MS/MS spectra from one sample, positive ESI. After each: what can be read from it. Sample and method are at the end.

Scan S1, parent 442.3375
57.0344 6 C3H5O+
59.0499 100 C3H7O+
101.0962 4 C6H13O+
115.0758 5 C6H11O2+
117.0912 65 C6H13O2+
175.1325 22 C9H19O3+
233.1753 8 C12H25O4+
336.8803 7
336.9169 5
Annotation: Likely PPG (7), CC(O)COC(C)COC(C)COC(C)COC(C)COC(C)COC(C)CO (C21H44O8, [M+NH4]+). Likely class: Organooxygen compounds. Estimated probability 0.85. Elutes at 6.1 min.
Chance of each structure for C21H44O8 [M+NH4]+: PPG (7), CC(O)COC(C)COC(C)COC(C)COC(C)COC(C)COC(C)CO 85% | CC(O)COCC(C)OCC(C)OCC(C)OCC(C)OCC(C)OCC(C)O 3% | other 12%

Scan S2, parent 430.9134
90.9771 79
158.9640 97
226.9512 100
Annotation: Likely inorganic or metal-containing ion. Estimated probability 0.80. Elutes at 1.8 min.

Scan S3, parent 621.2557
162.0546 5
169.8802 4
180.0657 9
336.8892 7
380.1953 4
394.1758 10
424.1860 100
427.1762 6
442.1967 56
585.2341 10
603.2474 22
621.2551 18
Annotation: Composition C31H41O13+; not identified further. A better scan would help confirm this. Elutes at 6.0 min.

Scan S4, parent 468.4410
62.0607 7 C2H8NO+
85.0652 3 C5H9O+
102.0916 4 C5H12NO+
311.2939 17 C20H39O2+
328.3205 13 C20H42NO2+
368.3518 64 C23H46NO2+
468.4407 100 C29H58NO3+ (precursor)
Annotation: [M+H]+ of C29H57NO3; probably CCCCCCCCCCCCCCCCCC(=O)OCCN1C(C)(C)CC(O)CC1(C)C or a near isomer. Likely class: Fatty Acyls. Estimated probability 0.71. Elutes at 7.6 min.
Chance of each structure for C29H57NO3 [M+H]+: CCCCCCCCCCCCCCCCCC(=O)OCCN1C(C)(C)CC(O)CC1(C)C 71% | other 29%

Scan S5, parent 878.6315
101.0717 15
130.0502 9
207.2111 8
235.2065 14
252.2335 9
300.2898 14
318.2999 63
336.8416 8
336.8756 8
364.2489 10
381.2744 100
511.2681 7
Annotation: Small ions: 130.0502 C5H8NO3+, 101.0717 C4H9N2O+. No confident formula. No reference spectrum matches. Elutes at 7.1 min.

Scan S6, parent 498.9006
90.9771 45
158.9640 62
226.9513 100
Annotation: Likely salt cluster ion: C7H3O10F6Na6+. Estimated probability 0.96. Elutes at 1.8 min.

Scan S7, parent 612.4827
102.0916 6 C5H12NO+
123.1169 20 C9H15+
145.0493 5 C6H9O4+
311.2938 16 C20H39O2+
368.3519 100 C23H46NO2+
612.4818 39 C35H66NO7+ (precursor)
Annotation: Best ion formula, uncertain: C35H66NO7+. Estimated probability 0.62. Elutes at 7.8 min.
Chance of each structure for C35H65NO7 [M+H]+: CCCCCCCCCCCCCCCCCC(=O)OCCN1C(C)(C)CC(OC(=O)CCC(=O)OCCO)CC1(C)C (in silico) 20% | other 80%

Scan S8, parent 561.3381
84.0449 32 C4H6NO+
95.0860 7 C7H11+
101.0712 57 C4H9N2O+
109.1016 5 C8H13+
129.0658 11 C5H9N2O2+
130.0499 24 C5H8NO3+
145.0606 6 C5H9N2O3+
147.0763 25 C5H11N2O3+
173.0553 11 C6H9N2O4+
207.2105 22 C15H27+
217.1950 6 C16H25+
235.2054 28 C16H27O+
252.2317 15 C16H30NO+
336.2529 7 C20H34NO3+
364.2479 14 C21H34NO4+
381.2743 100 C21H37N2O4+
Annotation: Ion C27H49N2O10+, likely [M+H]+ of C27H48N2O10; structure open. Estimated probability 0.79. Elutes at 7.1 min.

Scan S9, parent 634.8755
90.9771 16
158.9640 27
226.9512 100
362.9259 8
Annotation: Likely inorganic or metal-containing ion. Estimated probability 0.80. Elutes at 1.8 min.

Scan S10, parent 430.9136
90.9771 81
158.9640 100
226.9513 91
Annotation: Likely salt cluster ion: C6H6O12Na7+. Estimated probability 0.84. Elutes at 1.8 min.

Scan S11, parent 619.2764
74.1086 5
109.9469 4
138.9924 5
139.9326 5
265.2652 6
330.2209 5 C24H28N+
336.2965 5
336.8701 10
336.9053 6
382.2104 26 C19H30N2O6+•
421.6513 6
426.2021 77 C23H28N3O5+
452.1786 8
456.2126 100 C24H30N3O6+
482.1909 13 C25H28N3O7+
509.8978 5
589.2711 7
619.2756 28 C33H39N4O8+ (precursor)
Annotation: Best ion formula, uncertain: C33H39N4O8+. A better scan would help confirm this. Estimated probability 0.74. Elutes at 5.5 min.

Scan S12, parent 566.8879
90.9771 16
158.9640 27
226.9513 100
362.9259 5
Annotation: Likely inorganic or metal-containing ion. Estimated probability 0.80. Elutes at 1.8 min.

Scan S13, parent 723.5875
102.0916 100 C5H12NO+
123.1170 16 C9H15+
184.1697 11 C11H22NO+
283.2630 10 C18H35O2+
302.1967 15 C15H28NO5+
340.3206 77 C21H42NO2+
422.3967 4
723.5870 84 C42H79N2O7+ (precursor)
Annotation: Ion C42H79N2O7+, likely [M+H]+ of C42H78N2O7; structure open. Estimated probability 0.76. Elutes at 7.3 min.
Chance of each structure for C42H78N2O7 [M+H]+: CCCCCCCCCCCCCCCC(=O)OCCN1C(C)(C)CC(OC(=O)CCC(=O)OC2CC(C)(C)N(CCO)C(C)(C)C2)CC1(C)C (in silico) 19% | other 81%

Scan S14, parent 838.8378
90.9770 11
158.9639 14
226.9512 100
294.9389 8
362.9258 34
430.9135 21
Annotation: Likely salt cluster ion: C12H8O20F6Na11+. A better scan would help confirm this. Estimated probability 0.88. Elutes at 1.8 min.

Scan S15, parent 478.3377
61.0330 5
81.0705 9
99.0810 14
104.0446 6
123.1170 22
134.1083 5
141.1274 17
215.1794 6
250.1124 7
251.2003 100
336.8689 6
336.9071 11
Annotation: Formula candidates: C24H48NO8+ 0.78. If C24H48NO8+: fragments: 251.2003 C16H27O2+, 215.1794 C16H23+, 141.1274 C9H17O+, 123.1170 C9H15+, 99.0810 C6H11O+, 81.0705 C6H9+. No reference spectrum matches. Elutes at 5.6 min.

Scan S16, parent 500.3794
57.0342 6 C3H5O+
59.0499 100 C3H7O+
99.0812 4 C6H11O+
101.0967 4 C6H13O+
115.0756 7 C6H11O2+
117.0912 69 C6H13O2+
175.1334 28 C9H19O3+
233.1744 7 C12H25O4+
336.7965 8
336.8370 7
403.8726 4
Annotation: Likely PPG (8), CC(O)COC(C)COC(C)COC(C)COC(C)COC(C)COC(C)COC(C)CO (C24H50O9, [M+NH4]+). Likely class: Organooxygen compounds. Estimated probability 0.71. Elutes at 6.7 min.
Chance of each structure for C24H50O9 [M+NH4]+: PPG (8), CC(O)COC(C)COC(C)COC(C)COC(C)COC(C)COC(C)COC(C)CO 71% | CC(O)COC(C)COC(C)COC(C)COCC(C)OCC(C)OCC(C)OCC(C)O 6% | other 23%

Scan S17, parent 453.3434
114.0917 5 C6H12NO+
151.1605 3
209.1646 9 C12H21N2O+
226.1925 3 C12H24N3O+
228.1602 3 C12H22NO3+
322.2485 16 C18H32N3O2+
336.8545 3
336.8935 6
340.2588 4 C18H34N3O3+
435.3324 67 C24H43N4O3+ (H2O lost)
453.3432 100 C24H45N4O4+ (precursor)
Annotation: [M+H]+ of C24H44N4O4; best candidate, uncertain: O=C1CCCCCNC(=O)CCCCCNC(=O)CCCCCNC(=O)CCCCCN1. Estimated probability 0.62. Elutes at 4.3 min.
Chance of each structure for C24H44N4O4 [M+H]+: O=C1CCCCCNC(=O)CCCCCNC(=O)CCCCCNC(=O)CCCCCN1 62% | other 38%

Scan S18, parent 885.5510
547.2334 91 C33H31N4O4+
579.2598 13 C34H35N4O5+
606.2460 25 C35H34N4O6+•
607.2543 100 C35H35N4O6+
857.5586 5 C54H73N4O5+ (CO lost)
885.5505 13 C55H73N4O6+ (precursor)
Annotation: [M+H]+ of C55H72N4O6; a weak lead is Pheophytin-b, C=Cc1c(C)c2cc3nc(c4c5[nH]c(cc6nc(cc1[nH]2)C(C=O)=C6CC)c(C)c5C(=O)C4C(=O)OC)C(CCC(=O)OCC=C(C)CCCC(C)CCCC(C)CCCC(C)C)C3C or something close to it. Likely class: Tetrapyrroles and derivatives. Estimated probability 0.67. Elutes at 7.6 min.
Chance of each structure for C55H72N4O6 [M+H]+: Pheophytin-b, C=Cc1c(C)c2cc3nc(c4c5[nH]c(cc6nc(cc1[nH]2)C(C=O)=C6CC)c(C)c5C(=O)C4C(=O)OC)C(CCC(=O)OCC=C(C)CCCC(C)CCCC(C)CCCC(C)C)C3C 67% | other 33%

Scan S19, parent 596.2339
75.9265 5
89.0601 44 C4H9O2+
149.0233 100 C8H5O3+
193.0498 20 C10H9O4+
224.0925 4 C11H14NO4+
237.0757 19 C12H13O5+
250.2825 4
281.1011 20 C14H17O6+
282.1581 5
336.8593 6
336.8952 10
336.9434 6
341.0651 5
401.9710 5
456.8078 6
473.1434 28
490.0709 5
588.2797 5
Annotation: Best ion formula, uncertain: C28H38NO13+. Another ion of the same compound would help confirm this. Estimated probability 0.69. Elutes at 6.1 min.

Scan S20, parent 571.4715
55.0550 17 C4H7+
57.0706 19 C4H9+
67.0548 17 C5H7+
69.0705 33 C5H9+
71.0861 13 C5H11+
79.0547 15 C6H7+
81.0704 25 C6H9+
83.0860 41 C6H11+
93.0702 26 C7H9+
95.0859 25 C7H11+
97.1015 42 C7H13+
107.0858 19 C8H11+
109.1014 13 C8H13+
111.1170 16 C8H15+
119.0856 10 C9H11+
121.1012 27 C9H13+
135.1168 16 C10H15+
571.4716 100 C37H63O4+ (precursor)
Annotation: Best ion formula, uncertain: C37H63O4+. Elutes at 7.7 min.

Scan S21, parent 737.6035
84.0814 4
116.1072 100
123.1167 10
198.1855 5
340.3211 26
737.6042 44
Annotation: Formula candidates: C43H81N2O7+ 0.57. If C43H81N2O7+: peaks explained: 340.3211 C21H42NO2+, 198.1855 C12H24NO+, 123.1167 C9H15+, 116.1072 C6H14NO+, 84.0814 C5H10N+. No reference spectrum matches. Elutes at 7.3 min.

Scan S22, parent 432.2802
87.0444 5 C4H7O2+
89.0601 100 C4H9O2+
133.0859 88 C6H13O3+
177.1121 28 C8H17O4+
221.1376 5 C10H21O5+
415.2541 23 C18H39O10+ (NH3 lost)
Annotation: Likely Nonaethylene glycol, OCCOCCOCCOCCOCCOCCOCCOCCOCCO (C18H38O10, [M+NH4]+). Likely class: Organooxygen compounds. Estimated probability 0.88. Elutes at 3.9 min.
Chance of each structure for C18H38O10 [M+NH4]+: Nonaethylene glycol, OCCOCCOCCOCCOCCOCCOCCOCCOCCO 88% | other 12%

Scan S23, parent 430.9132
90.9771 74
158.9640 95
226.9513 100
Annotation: Likely inorganic or metal-containing ion. Estimated probability 0.80. Elutes at 1.8 min.

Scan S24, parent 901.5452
545.2177 15 C33H29N4O4+
547.2299 6
563.2285 48 C33H31N4O5+
573.2114 6 C34H29N4O5+
591.2224 9 C34H31N4O6+
605.2383 27 C35H33N4O6+
622.2413 18 C35H34N4O7+•
623.2488 100 C35H35N4O7+
901.5430 11 C55H73N4O7+ (precursor)
Annotation: [M+H]+ of C55H72N4O7; a weak lead is C=CC1=C(C)C2=NC1=CC1=NC(=C(CC)C1=CO)C=c1[nH]c3c(c1C)C(=O)C(O)(C(=O)OC)C=3C1=NC(=C2)C(C)C1CCC(=O)OCC=C(C)CCCC(C)CCCC(C)CCCC(C)C or something close to it. Estimated probability 0.50. Elutes at 7.7 min.
Chance of each structure for C55H72N4O7 [M+H]+: C=CC1=C(C)C2=NC1=CC1=NC(=C(CC)C1=CO)C=c1[nH]c3c(c1C)C(=O)C(O)(C(=O)OC)C=3C1=NC(=C2)C(C)C1CCC(=O)OCC=C(C)CCCC(C)CCCC(C)CCCC(C)C 50% | other 50%

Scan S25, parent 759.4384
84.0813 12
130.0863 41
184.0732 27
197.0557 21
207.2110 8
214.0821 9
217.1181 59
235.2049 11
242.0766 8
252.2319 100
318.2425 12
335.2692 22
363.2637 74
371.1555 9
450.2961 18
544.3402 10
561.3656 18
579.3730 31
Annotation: Precursor loses C6H12O6 to 579.3730. Small ions: 84.0813 C5H10N+. No confident formula. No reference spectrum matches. Elutes at 7.0 min.

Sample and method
Sample origin: Dicksonia antarctica
Mass spectrometer: Orbitrap Fusion
Material: stem
Setting: botanical garden, adult live plants
Project: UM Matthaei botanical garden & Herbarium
Tags: Plant peptides
